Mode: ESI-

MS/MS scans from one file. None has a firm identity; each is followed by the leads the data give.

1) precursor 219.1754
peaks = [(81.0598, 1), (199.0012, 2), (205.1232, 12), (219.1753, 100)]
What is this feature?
Tentative composition C15H23O-.

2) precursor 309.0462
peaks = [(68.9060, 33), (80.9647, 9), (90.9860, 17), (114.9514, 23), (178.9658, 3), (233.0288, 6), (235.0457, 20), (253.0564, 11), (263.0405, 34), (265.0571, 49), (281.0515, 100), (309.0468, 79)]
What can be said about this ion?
Formula candidates: C14H14ClN2O2S- 0.33. Precursor loses CO to 281.0515, CO2 to 265.0571, CH2O2 to 263.0405, C2H2O3 to 235.0457.

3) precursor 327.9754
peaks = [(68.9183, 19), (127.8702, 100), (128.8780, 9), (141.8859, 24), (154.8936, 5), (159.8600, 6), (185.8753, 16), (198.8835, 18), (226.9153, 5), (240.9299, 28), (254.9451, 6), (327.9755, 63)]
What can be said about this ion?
Likely inorganic or metal-containing ion.
